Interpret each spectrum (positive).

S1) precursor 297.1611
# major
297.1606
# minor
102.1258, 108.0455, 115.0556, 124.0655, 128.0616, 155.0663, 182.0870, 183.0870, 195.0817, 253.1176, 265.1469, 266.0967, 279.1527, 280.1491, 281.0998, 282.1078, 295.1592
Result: Tentative composition C18H21N2O2+. It comes off at 9.6 min.

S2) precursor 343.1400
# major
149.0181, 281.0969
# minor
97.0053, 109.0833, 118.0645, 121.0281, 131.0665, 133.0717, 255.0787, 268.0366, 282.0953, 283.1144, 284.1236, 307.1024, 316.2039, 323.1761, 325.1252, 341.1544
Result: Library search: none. No formula scored well. Precursor loses H2O to 325.1252. It comes off at 9.8 min.

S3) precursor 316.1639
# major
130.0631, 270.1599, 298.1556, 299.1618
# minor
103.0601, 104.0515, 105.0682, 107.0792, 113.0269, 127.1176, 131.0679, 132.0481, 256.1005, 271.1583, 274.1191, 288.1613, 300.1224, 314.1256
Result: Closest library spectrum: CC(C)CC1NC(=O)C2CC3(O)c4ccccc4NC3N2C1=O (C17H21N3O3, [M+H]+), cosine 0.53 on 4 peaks; too weak to name it. Ranked ion formulas (unconfirmed): C17H22N3O3+, score 0.53. The first would be C17H21N3O3 as [M+H]+. If C17H22N3O3+: fragment formulas: 298.1556 C17H20N3O2+, 270.1599 C16H20N3O+, 130.0631 C9H8N+, 107.0792 C3H11N2O2+, 105.0682 C8H9+. It comes off at 10.6 min.

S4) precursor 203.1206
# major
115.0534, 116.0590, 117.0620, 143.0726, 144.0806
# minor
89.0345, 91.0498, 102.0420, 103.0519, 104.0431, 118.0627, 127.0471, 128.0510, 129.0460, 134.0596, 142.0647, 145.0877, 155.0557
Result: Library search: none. No formula scored well. It comes off at 10.5 min.

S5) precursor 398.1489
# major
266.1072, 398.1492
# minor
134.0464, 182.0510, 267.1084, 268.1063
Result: Likely formula C16H23N5O5S ([M+H]+, ion C16H24N5O5S+). Confidence 0.84. It comes off at 9.2 min.
Peaks: 134.0464 C5H4N5+; 266.1072 C11H16N5OS+; 398.1492 C16H24N5O5S+ precursor
Possible structures for C16H23N5O5S [M+H]+ (probability): 0.15 2-Methylthioribosyl-trans-zeatin, CSc1nc(NCC=C(C)CO)c2ncn(C3OC(CO)C(O)C3O)c2n1; 0.11 CSc1nc(NC(O)C=C(C)C)c2ncn(C3OC(CO)C(O)C3O)c2n1; 0.74 other

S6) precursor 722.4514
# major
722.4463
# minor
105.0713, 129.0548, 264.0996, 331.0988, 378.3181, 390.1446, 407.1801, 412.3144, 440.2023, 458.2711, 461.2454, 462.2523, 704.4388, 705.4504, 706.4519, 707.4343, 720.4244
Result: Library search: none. Ranked ion formulas (unconfirmed): C36H68NO11S+, score 0.21. Precursor loses H2O to 704.4388. It comes off at 10.3 min.

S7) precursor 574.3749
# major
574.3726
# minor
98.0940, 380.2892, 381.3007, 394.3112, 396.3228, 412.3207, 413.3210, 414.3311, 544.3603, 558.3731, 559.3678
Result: Likely formula C33H51NO7 ([M+H]+, ion C33H52NO7+). Confidence 0.96. It comes off at 9.5 min.
Peaks: 394.3112 C27H40NO+; 396.3228 C27H42NO+; 412.3207 C27H42NO2+; 544.3603 C32H50NO6+ (CH2O lost); 574.3726 C33H52NO7+ precursor

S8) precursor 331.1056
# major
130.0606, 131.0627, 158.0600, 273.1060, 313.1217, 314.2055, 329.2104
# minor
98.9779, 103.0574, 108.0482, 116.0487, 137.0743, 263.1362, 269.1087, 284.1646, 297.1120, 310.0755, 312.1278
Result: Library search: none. No formula scored well. It comes off at 10.0 min.

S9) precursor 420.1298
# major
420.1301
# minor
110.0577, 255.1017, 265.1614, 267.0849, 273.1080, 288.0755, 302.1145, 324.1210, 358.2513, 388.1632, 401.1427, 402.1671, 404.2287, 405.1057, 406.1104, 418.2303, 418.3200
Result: Likely formula C16H23N5O5S ([M+Na]+, ion C16H23N5NaO5S+). This ion alone may not settle the call. Confidence 0.78. It comes off at 9.9 min.
Peaks: 110.0577 C4H9NNaO+; 420.1301 C16H23N5NaO5S+ precursor

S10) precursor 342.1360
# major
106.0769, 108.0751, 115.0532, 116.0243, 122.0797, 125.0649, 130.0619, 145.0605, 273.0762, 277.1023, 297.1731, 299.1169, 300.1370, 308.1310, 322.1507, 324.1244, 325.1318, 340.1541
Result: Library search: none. No formula scored well. Precursor loses H2O to 324.1244. Small ions: 122.0797 C4H12NO3+. It comes off at 9.4 min.

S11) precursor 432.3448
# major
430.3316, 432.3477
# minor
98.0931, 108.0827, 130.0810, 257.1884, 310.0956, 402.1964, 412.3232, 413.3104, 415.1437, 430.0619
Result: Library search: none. Ranked ion formulas (unconfirmed): C27H46NO3+, score 0.16. It comes off at 10.3 min.

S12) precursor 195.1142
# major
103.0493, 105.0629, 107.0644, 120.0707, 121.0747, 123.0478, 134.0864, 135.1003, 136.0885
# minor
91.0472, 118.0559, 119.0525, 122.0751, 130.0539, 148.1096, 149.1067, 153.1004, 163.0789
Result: Tentative composition C10H15N2O2+. Some main peaks are unassigned, so the spectrum may be mixed. It comes off at 10.0 min.

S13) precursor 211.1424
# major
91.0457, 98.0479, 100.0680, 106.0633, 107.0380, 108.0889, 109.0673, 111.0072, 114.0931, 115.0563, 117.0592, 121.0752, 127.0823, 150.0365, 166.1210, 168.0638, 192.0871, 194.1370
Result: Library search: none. No formula scored well. Precursor loses CH3NO to 166.1210. It comes off at 10.6 min.

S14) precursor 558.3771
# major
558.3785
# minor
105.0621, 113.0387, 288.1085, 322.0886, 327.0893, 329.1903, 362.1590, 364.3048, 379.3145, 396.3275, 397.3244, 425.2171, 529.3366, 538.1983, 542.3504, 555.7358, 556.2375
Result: Tentative composition C33H52NO6+. This ion alone may not settle the call. It comes off at 9.6 min.

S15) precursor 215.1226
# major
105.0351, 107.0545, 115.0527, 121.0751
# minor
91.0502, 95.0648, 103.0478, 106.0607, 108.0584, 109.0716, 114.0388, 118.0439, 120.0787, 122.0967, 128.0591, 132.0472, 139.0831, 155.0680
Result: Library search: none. No formula scored well. Small ions: 122.0967 C8H12N+. It comes off at 10.7 min.

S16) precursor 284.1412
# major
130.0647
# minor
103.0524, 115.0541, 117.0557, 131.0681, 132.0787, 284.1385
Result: [M+H]+ of C16H17N3O2; a weak lead is cyclo(L-Trp-L-Pro), O=C1NC(Cc2c[nH]c3ccccc23)C(=O)N2CCCC12 or something close to it. Confidence 0.54. It comes off at 9.3 min.
Peaks: 103.0524 C8H7+; 130.0647 C9H8N+; 284.1385 C16H18N3O2+ precursor
Possible structures for C16H17N3O2 [M+H]+ (probability): 0.40 cyclo(L-Trp-L-Pro), O=C1NC(Cc2c[nH]c3ccccc23)C(=O)N2CCCC12; 0.60 other

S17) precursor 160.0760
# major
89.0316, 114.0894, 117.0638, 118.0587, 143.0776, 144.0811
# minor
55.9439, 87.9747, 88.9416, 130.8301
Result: Tentative composition C10H10NO+. Some main peaks are unassigned, so the spectrum may be mixed. It comes off at 10.5 min.

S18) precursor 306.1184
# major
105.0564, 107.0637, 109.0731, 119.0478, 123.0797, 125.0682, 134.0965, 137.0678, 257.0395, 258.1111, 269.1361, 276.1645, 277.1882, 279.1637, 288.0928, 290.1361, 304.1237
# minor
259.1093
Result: Tentative composition C16H17N3NaO2+. This ion alone may not settle the call. Some main peaks are unassigned, so the spectrum may be mixed. It comes off at 9.3 min.

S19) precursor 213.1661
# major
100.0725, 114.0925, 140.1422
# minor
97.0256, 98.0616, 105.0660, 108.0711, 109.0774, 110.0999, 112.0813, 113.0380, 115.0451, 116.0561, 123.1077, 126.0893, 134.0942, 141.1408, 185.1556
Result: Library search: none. No formula scored well. It comes off at 9.4 min.

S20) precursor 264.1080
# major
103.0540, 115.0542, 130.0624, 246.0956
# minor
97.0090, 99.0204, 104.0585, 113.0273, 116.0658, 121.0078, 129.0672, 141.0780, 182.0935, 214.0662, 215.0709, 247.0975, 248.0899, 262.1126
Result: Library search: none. No formula scored well. Precursor loses H2O to 246.0956. Small ions: 115.0542 C9H7+. It comes off at 10.6 min.

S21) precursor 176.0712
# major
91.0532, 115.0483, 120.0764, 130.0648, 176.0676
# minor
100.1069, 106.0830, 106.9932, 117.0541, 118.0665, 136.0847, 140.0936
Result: Likely formula C10H9NO2 ([M+H]+, ion C10H10NO2+). It comes off at 10.0 min.

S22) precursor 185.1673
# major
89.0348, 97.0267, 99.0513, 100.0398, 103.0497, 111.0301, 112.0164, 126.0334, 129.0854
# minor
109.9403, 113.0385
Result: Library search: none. No formula scored well. It comes off at 9.5 min.

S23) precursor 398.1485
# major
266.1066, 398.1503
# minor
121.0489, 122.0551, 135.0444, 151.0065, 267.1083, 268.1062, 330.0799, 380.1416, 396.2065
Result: Likely formula C16H23N5O5S ([M+H]+, ion C16H24N5O5S+). Confidence 0.80. It comes off at 9.9 min.
Peaks: 266.1066 C11H16N5OS+; 398.1503 C16H24N5O5S+ precursor
Possible structures for C16H23N5O5S [M+H]+ (probability): 0.15 2-Methylthioribosyl-trans-zeatin, CSc1nc(NCC=C(C)CO)c2ncn(C3OC(CO)C(O)C3O)c2n1; 0.11 CSc1nc(NC(O)C=C(C)C)c2ncn(C3OC(CO)C(O)C3O)c2n1; 0.74 other

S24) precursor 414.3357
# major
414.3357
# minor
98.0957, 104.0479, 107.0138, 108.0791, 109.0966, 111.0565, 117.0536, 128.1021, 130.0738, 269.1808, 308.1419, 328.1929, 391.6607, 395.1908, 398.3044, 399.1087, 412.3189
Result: Tentative composition C27H44NO2+. It comes off at 10.4 min.

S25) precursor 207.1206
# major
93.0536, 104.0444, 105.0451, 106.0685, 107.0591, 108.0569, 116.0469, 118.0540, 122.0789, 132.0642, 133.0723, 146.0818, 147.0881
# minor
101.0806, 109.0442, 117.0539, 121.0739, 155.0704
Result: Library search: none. No formula scored well. Small ions: 132.0642 C5H10NO3+, 117.0539 C5H9O3+, 93.0536 C3H9O3+. It comes off at 9.6 min.

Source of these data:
Organism or sample type: Bacillus subtilis
Instrument: micrOTOF-Q II
Study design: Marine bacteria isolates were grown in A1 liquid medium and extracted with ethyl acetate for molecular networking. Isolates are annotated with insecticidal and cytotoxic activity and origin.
Medium: A1 liquid medium
Insecticidal activity class: C
Method: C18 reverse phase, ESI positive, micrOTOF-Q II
Material: bacterial culture extract
Extract: ethyl acetate
Data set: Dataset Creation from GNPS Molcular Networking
